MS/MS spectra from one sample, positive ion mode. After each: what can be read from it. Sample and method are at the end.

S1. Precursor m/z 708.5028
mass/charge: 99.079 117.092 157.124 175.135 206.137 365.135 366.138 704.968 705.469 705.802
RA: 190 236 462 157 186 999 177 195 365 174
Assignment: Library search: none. No formula scored well. Low-mass fragments fit 117.092 C6H13O2+. RT = 8.9 min

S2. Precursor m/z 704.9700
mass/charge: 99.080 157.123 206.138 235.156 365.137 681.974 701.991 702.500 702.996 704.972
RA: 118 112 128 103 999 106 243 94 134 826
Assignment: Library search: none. No formula scored well. Low-mass fragments fit 157.123 C9H17O2+, 99.080 C6H11O+. RT = 8.9 min

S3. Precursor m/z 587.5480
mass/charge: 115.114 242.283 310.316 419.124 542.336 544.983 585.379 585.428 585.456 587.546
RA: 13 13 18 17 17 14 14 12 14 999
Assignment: Ion formula C36H72N2NaO2+; adduct and structure open. This ion alone may not settle the call. RT = 8.9 min

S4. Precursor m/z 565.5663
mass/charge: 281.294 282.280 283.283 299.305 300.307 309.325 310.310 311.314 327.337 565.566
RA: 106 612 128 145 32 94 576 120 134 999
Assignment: [M+H]+ of C36H72N2O2; probably N-[2-(hexadecanoylamino)ethyl]octadecanamide, CCCCCCCCCCCCCCCCCC(=O)NCCNC(=O)CCCCCCCCCCCCCCC or a near isomer. Likely class: Fatty Acyls. RT = 9.0 min.
Candidates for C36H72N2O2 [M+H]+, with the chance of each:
N-[2-(hexadecanoylamino)ethyl]octadecanamide, CCCCCCCCCCCCCCCCCC(=O)NCCNC(=O)CCCCCCCCCCCCCCC: 0.73
other: 0.27
Peaks:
m/z 281.294 C18H37N2+
m/z 282.280 C18H36NO+
m/z 299.305 C18H39N2O+
m/z 309.325 C20H41N2+
m/z 310.310 C20H40NO+
m/z 327.337 C20H43N2O+
m/z 565.566 C36H73N2O2+ precursor

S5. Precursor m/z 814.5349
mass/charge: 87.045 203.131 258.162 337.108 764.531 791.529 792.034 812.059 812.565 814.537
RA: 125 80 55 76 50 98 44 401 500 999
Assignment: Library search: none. No formula scored well. Low-mass fragments fit 87.045 C4H7O2+. RT = 9.0 min

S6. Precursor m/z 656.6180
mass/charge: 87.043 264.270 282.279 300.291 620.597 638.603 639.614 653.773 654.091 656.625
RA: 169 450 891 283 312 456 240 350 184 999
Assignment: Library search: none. No formula scored well. Losses from the precursor: 2 H2O to 620.597. Low-mass fragments fit 87.043 C4H7O2+. RT = 9.0 min

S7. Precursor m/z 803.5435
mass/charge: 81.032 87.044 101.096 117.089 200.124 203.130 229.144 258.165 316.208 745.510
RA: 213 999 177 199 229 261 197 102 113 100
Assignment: Tentative composition C48H76NaO8+. This scan alone may not settle the call. RT = 9.0 min.
Peaks:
m/z 81.032 C3H6NaO+
m/z 87.044 C4H7O2+
m/z 101.096 C6H13O+
m/z 229.144 C12H21O4+

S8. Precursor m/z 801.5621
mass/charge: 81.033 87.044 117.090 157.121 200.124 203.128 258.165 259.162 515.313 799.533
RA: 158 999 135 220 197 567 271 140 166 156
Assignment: Tentative composition C42H83NaO10P+. RT = 9.1 min.
Peaks:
m/z 81.033 C5H5O+
m/z 87.044 C4H7O2+
m/z 117.090 C6H13O2+
m/z 203.128 C10H19O4+

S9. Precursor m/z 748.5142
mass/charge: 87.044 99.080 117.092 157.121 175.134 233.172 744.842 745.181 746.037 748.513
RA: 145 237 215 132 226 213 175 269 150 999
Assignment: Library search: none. No formula scored well. Low-mass fragments fit 117.092 C6H13O2+, 87.044 C4H7O2+. RT = 9.1 min

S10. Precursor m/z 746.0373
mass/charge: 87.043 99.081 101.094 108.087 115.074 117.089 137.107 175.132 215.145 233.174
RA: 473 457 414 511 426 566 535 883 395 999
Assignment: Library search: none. No formula scored well. Low-mass fragments fit 137.107 C8H13N2+, 99.081 C6H11O+. RT = 9.1 min

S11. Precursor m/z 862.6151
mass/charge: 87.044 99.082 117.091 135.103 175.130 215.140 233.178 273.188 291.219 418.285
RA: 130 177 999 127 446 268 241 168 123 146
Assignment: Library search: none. No formula scored well. Low-mass fragments fit 117.091 C6H13O2+, 87.044 C4H7O2+. RT = 9.1 min

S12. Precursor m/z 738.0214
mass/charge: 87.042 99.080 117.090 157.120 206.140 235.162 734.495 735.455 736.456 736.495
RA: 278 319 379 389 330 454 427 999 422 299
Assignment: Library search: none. No formula scored well. RT = 9.1 min

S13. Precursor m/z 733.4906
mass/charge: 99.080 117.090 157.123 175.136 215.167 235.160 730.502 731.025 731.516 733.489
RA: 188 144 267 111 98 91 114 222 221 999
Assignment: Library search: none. No formula scored well. Low-mass fragments fit 157.123 C9H17O2+. RT = 9.1 min

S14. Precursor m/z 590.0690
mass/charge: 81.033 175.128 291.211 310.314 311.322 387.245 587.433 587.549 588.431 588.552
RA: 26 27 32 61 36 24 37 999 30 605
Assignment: Reads as inorganic or metal-containing ion. RT = 9.1 min

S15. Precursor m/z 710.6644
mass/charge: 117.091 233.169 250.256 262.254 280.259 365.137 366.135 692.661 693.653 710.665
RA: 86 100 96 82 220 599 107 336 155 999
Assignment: Ion formula C44H88NO5+; adduct and structure open. This scan alone may not settle the call. RT = 9.1 min

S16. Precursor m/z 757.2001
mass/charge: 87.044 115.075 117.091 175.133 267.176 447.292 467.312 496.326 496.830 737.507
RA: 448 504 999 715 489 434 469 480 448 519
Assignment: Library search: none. No formula scored well. Low-mass fragments fit 117.091 C6H13O2+, 87.044 C4H7O2+. RT = 9.1 min

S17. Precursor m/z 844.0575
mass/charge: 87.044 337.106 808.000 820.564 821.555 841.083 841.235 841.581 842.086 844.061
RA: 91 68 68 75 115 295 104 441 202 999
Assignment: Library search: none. No formula scored well. Low-mass fragments fit 87.044 C4H7O2+. RT = 9.2 min

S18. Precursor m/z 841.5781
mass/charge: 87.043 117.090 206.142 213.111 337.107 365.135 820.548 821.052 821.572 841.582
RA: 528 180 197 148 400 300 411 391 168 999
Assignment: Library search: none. No formula scored well. Losses from the precursor: HF to 821.572. Low-mass fragments fit 87.043 C4H7O2+. RT = 9.2 min

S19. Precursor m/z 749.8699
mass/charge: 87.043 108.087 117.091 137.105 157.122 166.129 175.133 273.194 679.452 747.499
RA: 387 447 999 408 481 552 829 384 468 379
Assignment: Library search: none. No formula scored well. Low-mass fragments fit 87.043 C4H7O2+. RT = 9.2 min

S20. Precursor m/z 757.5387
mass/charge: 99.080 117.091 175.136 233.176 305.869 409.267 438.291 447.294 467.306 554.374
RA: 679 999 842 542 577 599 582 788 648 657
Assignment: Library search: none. No formula scored well. Low-mass fragments fit 99.080 C6H11O+. RT = 9.2 min

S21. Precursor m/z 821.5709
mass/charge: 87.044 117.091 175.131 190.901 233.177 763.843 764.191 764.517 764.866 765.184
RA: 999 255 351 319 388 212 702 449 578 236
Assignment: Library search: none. No formula scored well. Low-mass fragments fit 117.091 C6H13O2+, 87.044 C4H7O2+. RT = 9.2 min

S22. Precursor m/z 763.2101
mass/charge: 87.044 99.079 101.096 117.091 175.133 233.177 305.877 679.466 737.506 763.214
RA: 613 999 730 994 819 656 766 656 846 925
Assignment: Tentative composition C33H40NaO19+. This scan alone may not settle the call. RT = 9.2 min

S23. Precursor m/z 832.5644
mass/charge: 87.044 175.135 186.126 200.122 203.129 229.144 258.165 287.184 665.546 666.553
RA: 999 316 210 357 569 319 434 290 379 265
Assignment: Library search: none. No formula scored well. Low-mass fragments fit 87.044 C4H7O2+. RT = 9.2 min

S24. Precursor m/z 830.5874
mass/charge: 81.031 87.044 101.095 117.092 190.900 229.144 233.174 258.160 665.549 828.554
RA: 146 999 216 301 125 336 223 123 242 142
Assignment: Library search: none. No formula scored well. Low-mass fragments fit 117.092 C6H13O2+, 87.044 C4H7O2+. RT = 9.2 min

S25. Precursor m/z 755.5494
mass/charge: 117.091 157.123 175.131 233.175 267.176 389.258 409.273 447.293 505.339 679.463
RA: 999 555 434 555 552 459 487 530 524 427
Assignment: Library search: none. No formula scored well. Low-mass fragments fit 117.091 C6H13O2+. RT = 9.3 min

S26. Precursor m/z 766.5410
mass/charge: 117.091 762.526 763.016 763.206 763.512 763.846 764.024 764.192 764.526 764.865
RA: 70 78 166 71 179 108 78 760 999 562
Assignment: Tentative composition C43H77NO8P+. This scan alone may not settle the call. Much of the strong signal is not assigned to this ion. RT = 9.3 min

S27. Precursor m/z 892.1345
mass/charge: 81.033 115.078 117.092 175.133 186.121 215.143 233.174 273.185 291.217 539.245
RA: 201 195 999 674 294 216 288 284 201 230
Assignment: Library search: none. No formula scored well. RT = 9.3 min

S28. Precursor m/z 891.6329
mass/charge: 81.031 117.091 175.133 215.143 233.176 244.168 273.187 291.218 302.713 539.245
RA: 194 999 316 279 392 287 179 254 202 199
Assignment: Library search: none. No formula scored well. Low-mass fragments fit 117.091 C6H13O2+. RT = 9.3 min

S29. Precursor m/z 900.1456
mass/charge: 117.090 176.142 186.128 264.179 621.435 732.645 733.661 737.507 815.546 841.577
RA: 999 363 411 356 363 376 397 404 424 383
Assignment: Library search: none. No formula scored well. RT = 9.3 min

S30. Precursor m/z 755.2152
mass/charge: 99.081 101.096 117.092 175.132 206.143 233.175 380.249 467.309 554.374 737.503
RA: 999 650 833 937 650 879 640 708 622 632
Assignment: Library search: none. No formula scored well. Low-mass fragments fit 117.092 C6H13O2+, 99.081 C6H11O+. RT = 9.3 min

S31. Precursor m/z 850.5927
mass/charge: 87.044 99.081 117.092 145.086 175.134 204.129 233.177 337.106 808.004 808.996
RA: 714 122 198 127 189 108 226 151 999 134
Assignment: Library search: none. No formula scored well. Low-mass fragments fit 145.086 C7H13O3+, 117.092 C6H13O2+, 99.081 C6H11O+, 87.044 C4H7O2+. RT = 9.4 min

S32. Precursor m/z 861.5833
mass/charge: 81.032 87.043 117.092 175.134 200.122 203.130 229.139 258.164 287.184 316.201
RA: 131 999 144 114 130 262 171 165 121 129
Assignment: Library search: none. No formula scored well. Low-mass fragments fit 87.043 C4H7O2+. RT = 9.4 min

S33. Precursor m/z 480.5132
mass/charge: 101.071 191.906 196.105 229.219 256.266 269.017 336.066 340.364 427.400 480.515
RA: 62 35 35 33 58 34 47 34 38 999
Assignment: Tentative composition C32H66NO+. This scan alone may not settle the call. RT = 9.4 min

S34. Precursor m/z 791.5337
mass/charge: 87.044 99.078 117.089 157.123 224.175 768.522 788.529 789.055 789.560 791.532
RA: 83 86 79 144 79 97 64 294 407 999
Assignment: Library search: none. No formula scored well. Low-mass fragments fit 157.123 C9H17O2+, 87.044 C4H7O2+. RT = 9.4 min

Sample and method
Mass spectrometer: maXis
Run type: blank
Title: Danone fermentation study
Keywords: fecal, fermentation, fermented foods
Accession: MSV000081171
